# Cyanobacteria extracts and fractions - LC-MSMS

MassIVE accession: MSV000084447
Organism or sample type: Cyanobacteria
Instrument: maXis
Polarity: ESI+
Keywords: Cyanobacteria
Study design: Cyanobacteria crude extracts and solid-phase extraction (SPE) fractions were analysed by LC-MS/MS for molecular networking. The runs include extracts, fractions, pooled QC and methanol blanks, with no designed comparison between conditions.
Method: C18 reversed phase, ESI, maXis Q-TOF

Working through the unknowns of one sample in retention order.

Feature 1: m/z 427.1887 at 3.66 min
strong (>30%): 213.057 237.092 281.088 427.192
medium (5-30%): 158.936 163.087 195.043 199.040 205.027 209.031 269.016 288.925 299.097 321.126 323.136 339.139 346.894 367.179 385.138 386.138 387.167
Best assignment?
Neutral losses: C3H6 to 385.138. Ranked ion formulas (unconfirmed): C23H27N2O6+ 0.22.

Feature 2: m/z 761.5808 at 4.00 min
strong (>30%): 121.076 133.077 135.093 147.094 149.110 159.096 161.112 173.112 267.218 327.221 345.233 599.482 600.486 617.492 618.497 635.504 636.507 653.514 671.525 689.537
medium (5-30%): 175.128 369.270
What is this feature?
Not annotated.

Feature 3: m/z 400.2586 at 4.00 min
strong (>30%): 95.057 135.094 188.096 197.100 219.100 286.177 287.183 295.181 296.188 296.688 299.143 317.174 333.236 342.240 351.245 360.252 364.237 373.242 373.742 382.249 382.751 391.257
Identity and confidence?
Neutral losses: H2O to 382.249, 2 H2O to 364.237.

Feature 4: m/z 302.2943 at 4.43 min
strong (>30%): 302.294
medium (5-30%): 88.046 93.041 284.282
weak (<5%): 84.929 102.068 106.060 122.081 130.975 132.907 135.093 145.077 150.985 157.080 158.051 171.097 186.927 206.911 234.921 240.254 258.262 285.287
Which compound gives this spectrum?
Neutral losses: H2O to 284.282.

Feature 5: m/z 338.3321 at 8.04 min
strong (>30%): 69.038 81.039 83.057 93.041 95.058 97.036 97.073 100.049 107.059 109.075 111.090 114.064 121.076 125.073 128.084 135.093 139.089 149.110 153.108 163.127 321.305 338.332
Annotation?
Neutral losses: NH3 to 321.305.

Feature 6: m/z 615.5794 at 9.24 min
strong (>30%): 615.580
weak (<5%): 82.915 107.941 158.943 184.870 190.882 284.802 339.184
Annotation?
Likely inorganic or metal-containing ion. This scan alone may not settle the call. Confidence 0.76.

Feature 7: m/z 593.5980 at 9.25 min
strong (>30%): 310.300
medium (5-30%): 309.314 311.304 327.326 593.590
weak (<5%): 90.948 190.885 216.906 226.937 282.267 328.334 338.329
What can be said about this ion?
Ranked ion formulas (unconfirmed): C38H77N2O2+ 0.50.

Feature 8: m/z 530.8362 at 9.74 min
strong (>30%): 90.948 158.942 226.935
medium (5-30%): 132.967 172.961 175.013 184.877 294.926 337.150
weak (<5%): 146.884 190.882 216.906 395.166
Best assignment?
Likely inorganic or metal-containing ion. Confidence 0.80.

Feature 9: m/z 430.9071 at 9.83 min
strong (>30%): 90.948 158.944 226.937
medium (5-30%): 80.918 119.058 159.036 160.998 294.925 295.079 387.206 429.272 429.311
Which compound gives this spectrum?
Likely inorganic or metal-containing ion. Confidence 0.80.

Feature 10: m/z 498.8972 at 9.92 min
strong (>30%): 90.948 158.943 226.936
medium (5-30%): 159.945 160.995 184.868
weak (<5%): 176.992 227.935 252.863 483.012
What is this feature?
Likely inorganic or metal-containing ion. Confidence 0.80.

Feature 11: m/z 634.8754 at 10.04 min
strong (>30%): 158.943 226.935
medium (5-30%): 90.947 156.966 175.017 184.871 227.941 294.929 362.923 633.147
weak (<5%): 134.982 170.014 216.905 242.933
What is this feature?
Likely inorganic or metal-containing ion. Confidence 0.80.

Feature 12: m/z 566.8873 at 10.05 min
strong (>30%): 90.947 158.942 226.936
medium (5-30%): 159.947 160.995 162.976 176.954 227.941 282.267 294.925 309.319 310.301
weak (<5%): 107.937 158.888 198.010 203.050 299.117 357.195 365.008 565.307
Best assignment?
Likely inorganic or metal-containing ion. Confidence 0.80.

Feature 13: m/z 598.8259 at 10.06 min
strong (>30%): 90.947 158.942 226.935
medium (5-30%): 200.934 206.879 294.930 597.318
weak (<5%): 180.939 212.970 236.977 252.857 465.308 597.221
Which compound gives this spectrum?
Likely inorganic or metal-containing ion. Confidence 0.80.

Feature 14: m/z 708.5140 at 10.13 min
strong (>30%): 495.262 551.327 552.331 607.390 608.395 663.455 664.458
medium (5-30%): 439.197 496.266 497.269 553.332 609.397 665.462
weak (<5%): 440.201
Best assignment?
Neutral losses: C2H7N to 663.455. Ranked ion formulas (unconfirmed): C37H75NO9P+ 0.09.

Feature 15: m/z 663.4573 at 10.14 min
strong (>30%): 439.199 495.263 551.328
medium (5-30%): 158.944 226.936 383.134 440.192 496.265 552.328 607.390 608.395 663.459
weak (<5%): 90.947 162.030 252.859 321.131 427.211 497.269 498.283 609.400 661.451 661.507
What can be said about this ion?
[M+H]+ of C42H63O4P, probably Tris(2,4-di-tert-butylphenyl)phosphate, CC(C)(C)c1ccc(OP(=O)(Oc2ccc(C(C)(C)C)cc2C(C)(C)C)Oc2ccc(C(C)(C)C)cc2C(C)(C)C)c(C(C)(C)C)c1. Confidence 0.82.
Peak assignments: 439.199 = C26H32O4P+; 495.263 = C30H40O4P+; 551.328 = C34H48O4P+; 607.390 = C38H56O4P+ loss of C4H8; 663.459 = C42H64O4P+ precursor
Possible structures for C42H63O4P [M+H]+ (probability): Tris(2,4-di-tert-butylphenyl)phosphate, CC(C)(C)c1ccc(OP(=O)(Oc2ccc(C(C)(C)C)cc2C(C)(C)C)Oc2ccc(C(C)(C)C)cc2C(C)(C)C)c(C(C)(C)C)c1: 0.82; none of these: 0.18

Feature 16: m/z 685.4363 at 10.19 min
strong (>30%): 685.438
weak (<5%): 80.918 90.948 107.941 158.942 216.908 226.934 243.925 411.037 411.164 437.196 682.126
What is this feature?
Composition C42H63NaO4P+; not identified further. This ion alone may not settle the call.

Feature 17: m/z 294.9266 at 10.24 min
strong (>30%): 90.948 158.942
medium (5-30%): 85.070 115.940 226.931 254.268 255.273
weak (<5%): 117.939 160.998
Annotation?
Likely inorganic or metal-containing ion. Confidence 0.80.

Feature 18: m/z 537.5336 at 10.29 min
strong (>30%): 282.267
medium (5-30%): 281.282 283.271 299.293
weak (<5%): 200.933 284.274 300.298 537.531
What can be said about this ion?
Ranked ion formulas (unconfirmed): C34H69N2O2+ 0.11.

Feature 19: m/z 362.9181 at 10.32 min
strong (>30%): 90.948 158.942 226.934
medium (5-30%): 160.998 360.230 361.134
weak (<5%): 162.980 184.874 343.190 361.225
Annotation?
Likely inorganic or metal-containing ion. Confidence 0.80.

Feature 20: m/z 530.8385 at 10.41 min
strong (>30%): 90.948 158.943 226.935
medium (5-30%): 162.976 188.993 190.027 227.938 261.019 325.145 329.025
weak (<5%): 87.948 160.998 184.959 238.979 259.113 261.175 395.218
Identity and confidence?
Likely inorganic or metal-containing ion. Confidence 0.80.

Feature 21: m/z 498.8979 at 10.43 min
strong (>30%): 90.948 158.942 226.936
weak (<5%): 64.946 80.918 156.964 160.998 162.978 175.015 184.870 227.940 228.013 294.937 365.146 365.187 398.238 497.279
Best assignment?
Likely inorganic or metal-containing ion. Confidence 0.80.

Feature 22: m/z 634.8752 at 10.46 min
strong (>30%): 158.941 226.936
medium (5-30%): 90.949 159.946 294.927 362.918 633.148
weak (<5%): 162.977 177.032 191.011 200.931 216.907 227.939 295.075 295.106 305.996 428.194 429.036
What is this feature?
Likely inorganic or metal-containing ion. Confidence 0.80.
